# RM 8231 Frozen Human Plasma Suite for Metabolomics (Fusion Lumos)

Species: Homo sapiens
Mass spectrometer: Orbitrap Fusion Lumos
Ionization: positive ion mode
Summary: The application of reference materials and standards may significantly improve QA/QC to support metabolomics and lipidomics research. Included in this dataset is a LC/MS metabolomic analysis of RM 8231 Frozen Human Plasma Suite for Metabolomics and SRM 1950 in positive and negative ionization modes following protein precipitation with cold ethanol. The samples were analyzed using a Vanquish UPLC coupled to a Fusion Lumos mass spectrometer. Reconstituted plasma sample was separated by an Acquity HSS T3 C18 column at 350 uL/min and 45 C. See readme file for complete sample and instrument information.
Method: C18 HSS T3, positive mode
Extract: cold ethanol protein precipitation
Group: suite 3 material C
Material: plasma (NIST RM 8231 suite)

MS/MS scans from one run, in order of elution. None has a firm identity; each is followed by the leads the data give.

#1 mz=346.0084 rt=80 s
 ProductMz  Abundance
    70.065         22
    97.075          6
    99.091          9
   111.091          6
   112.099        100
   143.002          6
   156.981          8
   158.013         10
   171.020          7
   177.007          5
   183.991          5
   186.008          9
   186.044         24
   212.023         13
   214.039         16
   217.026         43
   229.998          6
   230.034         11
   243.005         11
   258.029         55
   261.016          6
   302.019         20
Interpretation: Likely metal adduct ion.

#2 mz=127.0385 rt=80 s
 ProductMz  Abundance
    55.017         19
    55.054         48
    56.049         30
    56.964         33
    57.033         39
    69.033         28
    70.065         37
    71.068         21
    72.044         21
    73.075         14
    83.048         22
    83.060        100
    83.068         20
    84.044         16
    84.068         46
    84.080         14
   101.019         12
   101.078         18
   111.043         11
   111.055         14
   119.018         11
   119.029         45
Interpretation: Neutral losses: CO2 to 83.048. Fragments with one fitting formula: 111.043 C6H7O2+, 83.048 C5H7O+, 69.033 C4H5O+, 57.033 C3H5O+, 55.054 C4H7+, 55.017 C3H3O+.

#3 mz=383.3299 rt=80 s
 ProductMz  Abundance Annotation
    57.069         11    C4H9+
    69.069          5    C5H9+
    71.085          5   C5H11+
    81.069         36    C6H9+
    83.085          6   C6H11+
    93.069          4    C7H9+
    95.085         13   C7H11+
    97.101          4   C7H13+
   107.048          4   C7H7O+
   107.085          5   C8H11+
   109.100          6   C8H13+
   121.101          4   C9H13+
   123.116          4   C9H15+
   135.116          5  C10H15+
   147.116          4  C11H15+
   149.131          4  C11H17+
   157.100          5  C12H13+
   161.096          4 C11H13O+
   175.111          6 C12H15O+
   247.241          6  C18H31+
   327.076          6
   383.329        100 C27H43O+ (precursor)
Interpretation: [M+H]+ of C27H42O; a weak lead is 3,5-cholestadien-7-one, CC(C)CCCC(C)C1CCC2C3C(=O)C=C4C=CCCC4(C)C3CCC12C or something close to it. Likely class: Steroids and steroid derivatives.
Candidates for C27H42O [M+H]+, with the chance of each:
3,5-cholestadien-7-one, CC(C)CCCC(C)C1CCC2C3C(=O)C=C4C=CCCC4(C)C3CCC12C: 41%
CC(C)CCCC(C)C1CCC2C3=CC=C4CC(=O)CCC4(C)C3CCC21C: 20%
CC(C)CCCC(C)C1CCC2C3=CC(=O)C4CC=CCC4(C)C3CCC21C: 6%
other: 33%

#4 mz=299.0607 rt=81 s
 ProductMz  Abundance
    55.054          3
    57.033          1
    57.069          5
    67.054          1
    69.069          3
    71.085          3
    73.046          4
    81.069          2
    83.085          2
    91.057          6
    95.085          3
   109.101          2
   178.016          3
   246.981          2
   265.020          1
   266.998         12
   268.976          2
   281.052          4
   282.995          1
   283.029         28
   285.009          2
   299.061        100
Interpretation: Fragments with one fitting formula: 95.085 C7H11+, 83.085 C6H11+, 81.069 C6H9+, 71.085 C5H11+, 69.069 C5H9+, 57.069 C4H9+, 55.054 C4H7+.

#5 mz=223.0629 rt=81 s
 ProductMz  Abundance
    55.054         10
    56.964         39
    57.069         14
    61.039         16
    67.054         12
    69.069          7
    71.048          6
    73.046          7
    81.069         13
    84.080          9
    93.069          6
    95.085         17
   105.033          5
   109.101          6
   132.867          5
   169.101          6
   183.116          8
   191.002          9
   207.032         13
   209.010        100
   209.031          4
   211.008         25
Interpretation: Fragments with one fitting formula: 95.085 C7H11+, 93.069 C7H9+, 84.080 C5H10N+, 81.069 C6H9+, 71.048 C4H7O+, 69.069 C5H9+, 67.054 C5H7+, 57.069 C4H9+, 55.054 C4H7+.

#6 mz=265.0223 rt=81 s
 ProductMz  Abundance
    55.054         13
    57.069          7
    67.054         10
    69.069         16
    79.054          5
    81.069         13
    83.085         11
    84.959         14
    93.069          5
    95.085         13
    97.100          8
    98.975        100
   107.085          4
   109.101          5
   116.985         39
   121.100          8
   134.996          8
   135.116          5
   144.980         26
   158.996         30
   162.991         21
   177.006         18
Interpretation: Likely calcium adduct ion: CaC7H13O8+. This scan alone may not settle the call.

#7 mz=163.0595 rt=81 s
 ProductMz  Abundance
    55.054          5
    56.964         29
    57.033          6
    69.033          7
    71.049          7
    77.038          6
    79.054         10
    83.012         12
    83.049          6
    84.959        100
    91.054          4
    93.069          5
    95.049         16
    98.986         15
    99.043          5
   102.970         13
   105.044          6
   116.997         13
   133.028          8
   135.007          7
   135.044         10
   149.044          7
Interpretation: Best ion formula, uncertain: C6H11O5+. Some main peaks are unassigned, so the spectrum may be mixed.

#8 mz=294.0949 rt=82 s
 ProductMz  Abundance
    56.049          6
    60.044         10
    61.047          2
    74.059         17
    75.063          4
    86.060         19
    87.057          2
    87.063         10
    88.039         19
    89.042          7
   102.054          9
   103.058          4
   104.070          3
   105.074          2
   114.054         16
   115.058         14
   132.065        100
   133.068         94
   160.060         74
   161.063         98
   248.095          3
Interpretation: Fragments with one fitting formula: 132.065 C5H10NO3+, 114.054 C5H8NO2+, 102.054 C4H8NO2+, 88.039 C3H6NO2+, 86.060 C4H8NO+, 74.059 C3H8NO+, 60.044 C2H6NO+, 56.049 C3H6N+.

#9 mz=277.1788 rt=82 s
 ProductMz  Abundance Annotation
    55.032          2
    57.069         42    C4H9+
    67.054          2
    69.069          3
    78.014          2
    79.054          2
    81.069          6    C6H9+
    93.069          6    C7H9+
    95.049          3
    95.085          3
   105.005          2
   107.085          3
   132.076          3
   133.100          3
   135.115          3
   145.034          3
   161.029          5
   179.106         26 C11H15O2+ (loss of C6H10O)
   217.019          2
   219.136          4
   235.168        100 C15H23O2+ (loss of C2H2O)
   277.179         39 C17H25O3+ (precursor)
Interpretation: [M+H]+ of C17H24O3; a weak lead is (2,6-ditert-butyl-4-formylphenyl) acetate, CC(=O)Oc1c(C(C)(C)C)cc(C=O)cc1C(C)(C)C or something close to it.
Candidates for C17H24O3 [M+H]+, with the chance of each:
(2,6-ditert-butyl-4-formylphenyl) acetate, CC(=O)Oc1c(C(C)(C)C)cc(C=O)cc1C(C)(C)C: 29%
(2,4-ditert-butyl-6-formylphenyl) acetate, CC(=O)Oc1c(C=O)cc(C(C)(C)C)cc1C(C)(C)C: 5%
(3,6-ditert-butyl-2-formylphenyl) acetate, CC(=O)Oc1c(C(C)(C)C)ccc(C(C)(C)C)c1C=O: 3%
CC(=O)OC=C1C=C(C(C)(C)C)C(=O)C(C(C)(C)C)=C1: 3%
other: 60%

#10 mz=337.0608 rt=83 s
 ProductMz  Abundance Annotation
    62.981          8
    67.054         13    C5H7+
    69.069          9    C5H9+
    81.069         16    C6H9+
    83.085          8
    95.085         13
   132.002         29
   138.052         10
   146.018          9  C9H6S+•
   175.044         11 C10H9NS+•
   178.008         13 C9H6O2S+•
   190.986          9 C6H4N2NaO2S+
   197.075         30
   203.076         17 C12H13NS+•
   204.023         44 C11H8O2S+•
   215.086         20
   221.086          8
   233.050         10 C12H11NO2S+•
   265.063         17
   267.043         10 C14H12NaO2S+ (loss of C2H2N2O)
   279.056         29
   337.060        100 C16H14N2NaO3S+ (precursor)
Interpretation: [M+Na]+ of C16H14N2O3S; best candidate, uncertain: Valdecoxib, Cc1onc(-c2ccccc2)c1-c1ccc(S(N)(=O)=O)cc1.
Candidates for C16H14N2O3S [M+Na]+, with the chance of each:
Valdecoxib, Cc1onc(-c2ccccc2)c1-c1ccc(S(N)(=O)=O)cc1: 56%
other: 44%

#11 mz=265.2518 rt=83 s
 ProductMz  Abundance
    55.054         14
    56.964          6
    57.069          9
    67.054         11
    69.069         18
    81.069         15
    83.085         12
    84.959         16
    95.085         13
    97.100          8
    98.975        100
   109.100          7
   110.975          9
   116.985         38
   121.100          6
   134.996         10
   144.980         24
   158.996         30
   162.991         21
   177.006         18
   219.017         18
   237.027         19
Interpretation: Ion formula C18H33O+; adduct and structure open. Some main peaks are unassigned, so the spectrum may be mixed.

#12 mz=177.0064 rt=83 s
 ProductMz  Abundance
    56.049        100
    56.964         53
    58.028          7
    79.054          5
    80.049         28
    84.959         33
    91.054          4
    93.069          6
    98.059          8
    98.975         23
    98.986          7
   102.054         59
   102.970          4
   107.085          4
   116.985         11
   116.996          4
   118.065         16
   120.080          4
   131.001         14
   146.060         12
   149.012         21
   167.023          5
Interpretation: Likely calcium adduct ion: CaC4H9O5+.

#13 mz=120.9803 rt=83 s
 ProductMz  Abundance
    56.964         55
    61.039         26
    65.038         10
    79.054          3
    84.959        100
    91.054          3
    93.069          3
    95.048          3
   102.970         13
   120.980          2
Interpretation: Likely calcium adduct ion: CaCH5O4+.

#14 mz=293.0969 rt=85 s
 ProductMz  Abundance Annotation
    56.049          6   C3H6N+
    57.052          3
    60.044         10  C2H6NO+
    61.047          3
    74.060         15  C3H8NO+
    75.063          5
    86.060         22  C4H8NO+
    87.063         12
    88.039         21 C3H6NO2+
    89.042          8
   102.054          8 C4H8NO2+
   103.058          5
   104.070          2
   114.054         20 C5H8NO2+
   115.058         15
   132.065        100 C5H10NO3+
   133.068         91
   160.060         68 C6H10NO4+ from *CCN(CC(=O)O)CC(=O)O
   161.063         96
   248.095          3
Interpretation: Likely EDTA, O=C(O)CN(CCN(CC(=O)O)CC(=O)O)CC(=O)O (C10H16N2O8, [M+H]+). Likely class: Carboxylic acids and derivatives.
Candidates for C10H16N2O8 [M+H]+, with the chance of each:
EDTA, O=C(O)CN(CCN(CC(=O)O)CC(=O)O)CC(=O)O: 90%
other: 10%

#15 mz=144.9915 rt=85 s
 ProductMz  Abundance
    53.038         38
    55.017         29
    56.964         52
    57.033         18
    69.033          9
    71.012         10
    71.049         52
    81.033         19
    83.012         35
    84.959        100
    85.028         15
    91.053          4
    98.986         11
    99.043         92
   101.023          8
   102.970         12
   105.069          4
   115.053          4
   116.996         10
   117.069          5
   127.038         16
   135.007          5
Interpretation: Neutral losses: CO to 116.996, CH2O2 to 98.986. Fragments with one fitting formula: 83.012 C4H3O2+, 71.012 C3H3O2+.

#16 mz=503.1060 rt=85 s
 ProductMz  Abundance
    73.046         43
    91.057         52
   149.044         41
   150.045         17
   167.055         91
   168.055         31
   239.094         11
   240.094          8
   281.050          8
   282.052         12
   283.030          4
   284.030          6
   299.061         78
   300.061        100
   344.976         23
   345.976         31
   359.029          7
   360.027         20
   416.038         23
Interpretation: Likely siloxane background ion.

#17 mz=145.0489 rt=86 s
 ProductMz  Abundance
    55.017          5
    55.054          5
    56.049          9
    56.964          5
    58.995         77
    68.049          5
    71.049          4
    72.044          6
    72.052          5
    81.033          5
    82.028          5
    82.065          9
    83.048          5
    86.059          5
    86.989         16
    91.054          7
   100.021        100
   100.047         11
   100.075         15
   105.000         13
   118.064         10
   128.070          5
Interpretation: Best ion formula, uncertain: C6H9O4+. This scan alone may not settle the call. Some main peaks are unassigned, so the spectrum may be mixed.

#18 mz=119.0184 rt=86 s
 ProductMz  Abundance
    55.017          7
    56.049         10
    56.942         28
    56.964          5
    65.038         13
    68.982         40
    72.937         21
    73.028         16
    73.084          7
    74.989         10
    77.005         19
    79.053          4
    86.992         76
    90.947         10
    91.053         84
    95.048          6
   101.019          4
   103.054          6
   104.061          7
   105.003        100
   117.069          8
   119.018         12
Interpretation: Likely magnesium adduct ion: MgC2H7O4+.

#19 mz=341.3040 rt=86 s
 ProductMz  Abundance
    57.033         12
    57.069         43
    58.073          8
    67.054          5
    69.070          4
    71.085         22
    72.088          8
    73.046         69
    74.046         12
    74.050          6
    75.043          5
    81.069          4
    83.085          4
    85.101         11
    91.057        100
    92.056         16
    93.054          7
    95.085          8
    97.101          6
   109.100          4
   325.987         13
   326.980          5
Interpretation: Ion formula C21H41O3+; adduct and structure open. This scan alone may not settle the call. Some main peaks are unassigned, so the spectrum may be mixed.

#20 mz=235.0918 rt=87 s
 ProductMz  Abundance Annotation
    56.049         78   C3H6N+
    57.069         38    C4H9+
    60.044          4
    67.054          5    C5H7+
    69.069          4
    74.059          7  C3H8NO+
    81.069          6    C6H9+
    84.959          3
    86.059         11  C4H8NO+
    88.039          7 C3H6NO2+
    93.069          5    C7H9+
    95.085          6   C7H11+
   102.054        100 C4H8NO2+
   114.054          9 C5H8NO2+
   132.065         43 C5H10NO3+
   133.101          3
   143.081          5 C6H11N2O2+ (loss of C2H4O4)
   160.060         24 C6H10NO4+ (loss of C2H5NO2)
   179.106         18
   189.086         10 C7H13N2O4+ (loss of CH2O2)
   217.081          4 C8H13N2O5+ (loss of H2O)
   235.092          4 C8H15N2O6+ (precursor)
Interpretation: [M+H]+ of C8H14N2O6; best candidate, uncertain: Ethylenediaminetriacetic acid, O=C(O)CNCCN(CC(=O)O)CC(=O)O. Likely class: Carboxylic acids and derivatives.
Candidates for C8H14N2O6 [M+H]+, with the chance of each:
Ethylenediaminetriacetic acid, O=C(O)CNCCN(CC(=O)O)CC(=O)O: 68%
other: 32%

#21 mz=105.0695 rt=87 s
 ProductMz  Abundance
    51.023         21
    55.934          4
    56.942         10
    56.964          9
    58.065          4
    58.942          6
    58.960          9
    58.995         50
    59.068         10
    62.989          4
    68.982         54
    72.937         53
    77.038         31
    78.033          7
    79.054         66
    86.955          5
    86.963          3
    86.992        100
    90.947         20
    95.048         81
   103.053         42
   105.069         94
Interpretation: Best ion formula, uncertain: C8H9+.

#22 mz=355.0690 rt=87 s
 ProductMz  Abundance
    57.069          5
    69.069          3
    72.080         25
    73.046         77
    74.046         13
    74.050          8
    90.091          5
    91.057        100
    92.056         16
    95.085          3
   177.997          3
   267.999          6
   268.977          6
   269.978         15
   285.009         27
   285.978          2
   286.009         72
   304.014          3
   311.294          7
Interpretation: Likely siloxane background ion. This scan alone may not settle the call.
